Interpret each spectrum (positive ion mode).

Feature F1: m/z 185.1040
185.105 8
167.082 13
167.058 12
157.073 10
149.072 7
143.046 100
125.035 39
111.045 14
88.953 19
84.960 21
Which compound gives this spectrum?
Ion formula probably C7H13N4O2+. A better scan would help confirm this. Much of the strong signal is not assigned to this ion. RT 3.5 min.

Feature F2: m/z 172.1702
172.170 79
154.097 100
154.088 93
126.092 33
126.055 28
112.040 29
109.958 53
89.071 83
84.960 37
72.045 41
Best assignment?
Ion formula probably C10H22NO+. A better scan would help confirm this. RT 3.5 min.

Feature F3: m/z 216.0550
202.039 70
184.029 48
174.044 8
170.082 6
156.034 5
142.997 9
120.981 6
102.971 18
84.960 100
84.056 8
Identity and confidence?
Likely calcium adduct ion: CaC7H14NO4+. RT 3.5 min.

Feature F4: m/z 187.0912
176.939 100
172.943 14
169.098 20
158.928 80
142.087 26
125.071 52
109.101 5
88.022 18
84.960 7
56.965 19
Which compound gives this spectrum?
Low-mass fragments fit 125.071 C6H9N2O+, 109.101 C8H13+. No formula scored well. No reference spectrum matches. RT 3.5 min.

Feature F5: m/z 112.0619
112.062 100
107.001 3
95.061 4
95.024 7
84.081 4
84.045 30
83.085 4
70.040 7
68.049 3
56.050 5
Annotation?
Ion formula C3H6N5+; adduct and structure open. RT 3.5 min.

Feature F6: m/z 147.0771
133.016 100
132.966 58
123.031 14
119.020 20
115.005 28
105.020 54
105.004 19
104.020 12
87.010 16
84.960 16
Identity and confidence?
Ion formula probably C5H11N2O3+. A better scan would help confirm this. Much of the strong signal is not assigned to this ion. RT 3.5 min.

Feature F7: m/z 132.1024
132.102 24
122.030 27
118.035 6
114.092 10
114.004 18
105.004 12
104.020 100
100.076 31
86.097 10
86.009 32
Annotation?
Ion C6H14NO2+, likely [M+H]+ of C6H13NO2; structure open. Much of the strong signal is not assigned to this ion. RT 3.5 min.

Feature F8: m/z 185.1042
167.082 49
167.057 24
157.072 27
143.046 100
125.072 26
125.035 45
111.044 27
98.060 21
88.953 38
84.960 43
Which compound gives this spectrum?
Ion formula probably C7H13N4O2+. A better scan would help confirm this. RT 3.5 min.

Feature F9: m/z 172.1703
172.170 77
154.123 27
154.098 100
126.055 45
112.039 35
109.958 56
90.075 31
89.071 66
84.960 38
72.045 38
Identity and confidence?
Ion formula probably C10H22NO+. A better scan would help confirm this. RT 3.5 min.

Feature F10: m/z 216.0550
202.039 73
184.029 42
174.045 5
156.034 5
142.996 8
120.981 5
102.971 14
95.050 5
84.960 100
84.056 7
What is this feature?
Likely calcium adduct ion: CaC7H14NO4+. RT 3.5 min.

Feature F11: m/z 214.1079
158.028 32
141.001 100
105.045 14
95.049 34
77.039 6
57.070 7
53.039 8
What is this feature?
Ion formula probably C10H16NO4+. The call may need more than this one scan. Much of the strong signal is not assigned to this ion. RT 3.6 min.

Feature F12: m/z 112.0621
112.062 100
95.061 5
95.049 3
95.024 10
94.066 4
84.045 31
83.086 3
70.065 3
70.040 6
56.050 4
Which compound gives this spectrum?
Ion formula C3H6N5+; adduct and structure open. RT 3.6 min.

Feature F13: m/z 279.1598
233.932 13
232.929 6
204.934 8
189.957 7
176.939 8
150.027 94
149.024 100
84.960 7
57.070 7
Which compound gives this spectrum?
Tentatively Dibutyl phthalate, CCCCOC(=O)c1ccccc1C(=O)OCCCC or a related isomer (C16H22O4, [M+H]+). Much of the strong signal is not assigned to this ion. RT 3.6 min.

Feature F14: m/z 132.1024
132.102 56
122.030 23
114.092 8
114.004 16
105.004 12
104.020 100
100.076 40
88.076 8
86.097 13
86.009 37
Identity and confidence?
Ion C6H14NO2+, likely [M+H]+ of C6H13NO2; structure open. Much of the strong signal is not assigned to this ion. RT 3.6 min.

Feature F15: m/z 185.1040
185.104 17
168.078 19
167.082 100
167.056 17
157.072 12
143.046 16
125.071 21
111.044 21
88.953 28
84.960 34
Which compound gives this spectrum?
Ion formula probably C7H13N4O2+. A better scan would help confirm this. RT 3.6 min.

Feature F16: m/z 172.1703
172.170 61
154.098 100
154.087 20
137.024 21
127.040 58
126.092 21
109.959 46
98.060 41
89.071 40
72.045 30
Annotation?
Ion formula probably C10H22NO+. A better scan would help confirm this. RT 3.6 min.

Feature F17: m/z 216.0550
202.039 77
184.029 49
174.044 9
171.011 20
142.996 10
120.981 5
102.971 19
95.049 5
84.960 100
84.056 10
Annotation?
Likely calcium adduct ion: CaC7H14NO4+. RT 3.6 min.

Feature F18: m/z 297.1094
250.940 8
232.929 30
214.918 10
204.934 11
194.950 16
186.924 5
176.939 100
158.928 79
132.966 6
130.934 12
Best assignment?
Reads as inorganic or metal-containing ion. RT 3.6 min.

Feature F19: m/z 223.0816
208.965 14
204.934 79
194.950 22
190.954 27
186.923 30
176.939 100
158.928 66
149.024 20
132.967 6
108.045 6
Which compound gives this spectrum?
Reads as inorganic or metal-containing ion. RT 3.6 min.

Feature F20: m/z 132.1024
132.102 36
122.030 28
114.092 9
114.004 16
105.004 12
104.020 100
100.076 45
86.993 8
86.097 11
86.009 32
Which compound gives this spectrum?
Ion C6H14NO2+, likely [M+H]+ of C6H13NO2; structure open. Much of the strong signal is not assigned to this ion. RT 3.7 min.

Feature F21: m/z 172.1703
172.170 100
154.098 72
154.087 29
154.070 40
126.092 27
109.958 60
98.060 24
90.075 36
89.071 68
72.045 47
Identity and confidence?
Ion formula probably C10H22NO+. A better scan would help confirm this. RT 3.7 min.

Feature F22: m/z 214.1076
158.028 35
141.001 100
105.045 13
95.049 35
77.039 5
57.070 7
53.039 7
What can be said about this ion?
Low-mass fragments fit 105.045 C6H5N2+, 95.049 C6H7O+, 77.039 C6H5+, 57.070 C4H9+, 53.039 C4H5+. No formula scored well. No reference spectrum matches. RT 3.7 min.

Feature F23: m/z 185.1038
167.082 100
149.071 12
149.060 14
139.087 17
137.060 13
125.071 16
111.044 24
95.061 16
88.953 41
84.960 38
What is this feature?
Ion formula probably C7H13N4O2+. A better scan would help confirm this. RT 3.7 min.

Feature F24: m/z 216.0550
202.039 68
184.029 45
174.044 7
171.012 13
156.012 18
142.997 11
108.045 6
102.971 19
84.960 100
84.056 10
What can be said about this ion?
Likely calcium adduct ion: CaC7H14NO4+. RT 3.7 min.

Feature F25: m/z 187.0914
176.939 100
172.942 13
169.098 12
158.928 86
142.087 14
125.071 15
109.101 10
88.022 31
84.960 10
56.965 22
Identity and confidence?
Low-mass fragments fit 125.071 C6H9N2O+, 109.101 C8H13+. No formula scored well. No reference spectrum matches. RT 3.7 min.

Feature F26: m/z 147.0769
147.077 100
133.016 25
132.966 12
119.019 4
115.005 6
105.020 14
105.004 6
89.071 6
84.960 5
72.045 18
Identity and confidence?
Ion C5H11N2O3+, likely [M+H]+ of C5H10N2O3; structure open. RT 3.7 min.

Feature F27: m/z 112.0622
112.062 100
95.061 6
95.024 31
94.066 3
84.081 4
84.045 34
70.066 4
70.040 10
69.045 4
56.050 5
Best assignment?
Ion formula C3H6N5+; adduct and structure open. RT 3.7 min.

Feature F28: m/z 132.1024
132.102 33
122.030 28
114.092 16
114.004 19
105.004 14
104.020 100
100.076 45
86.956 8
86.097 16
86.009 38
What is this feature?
Ion C6H14NO2+, likely [M+H]+ of C6H13NO2; structure open. Much of the strong signal is not assigned to this ion. RT 3.7 min.

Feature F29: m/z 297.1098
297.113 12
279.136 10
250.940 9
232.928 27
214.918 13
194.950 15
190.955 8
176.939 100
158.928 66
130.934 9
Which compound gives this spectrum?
Reads as inorganic or metal-containing ion. RT 3.8 min.

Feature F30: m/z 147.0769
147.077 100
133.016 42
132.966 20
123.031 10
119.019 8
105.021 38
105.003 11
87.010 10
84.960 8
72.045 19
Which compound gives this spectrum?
Ion formula C5H11N2O3+; adduct and structure open. A better scan would help confirm this. RT 3.8 min.

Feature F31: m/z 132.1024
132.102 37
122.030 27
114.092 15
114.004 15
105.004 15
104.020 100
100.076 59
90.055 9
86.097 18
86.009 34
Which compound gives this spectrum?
Ion C6H14NO2+, likely [M+H]+ of C6H13NO2; structure open. RT 3.8 min.

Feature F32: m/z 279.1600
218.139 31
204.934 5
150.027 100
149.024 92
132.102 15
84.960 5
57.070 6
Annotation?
Ion formula C16H23O4+; adduct and structure open. Much of the strong signal is not assigned to this ion. RT 3.8 min.

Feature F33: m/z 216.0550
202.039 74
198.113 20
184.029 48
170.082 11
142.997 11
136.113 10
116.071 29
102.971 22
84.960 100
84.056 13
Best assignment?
Likely calcium adduct ion: CaC7H14NO4+. RT 3.8 min.

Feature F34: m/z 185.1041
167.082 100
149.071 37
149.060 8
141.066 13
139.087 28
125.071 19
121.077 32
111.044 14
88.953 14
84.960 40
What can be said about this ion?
Ion formula probably C7H13N4O2+. RT 3.8 min.

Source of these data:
Instrument: Q Exactive
Preparation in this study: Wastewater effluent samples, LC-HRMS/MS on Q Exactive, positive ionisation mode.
Study design: Swiss wastewater treatment plant effluent samples were measured by LC-HRMS/MS for retrospective non-target analysis in regulatory water monitoring. Samples come from many plants collected in two different weeks.
Material: wastewater effluent
Method: positive mode LC-MS/MS Q Exactive
Study: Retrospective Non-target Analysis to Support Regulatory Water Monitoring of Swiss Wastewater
Keywords: wastewater, wastewater effluent
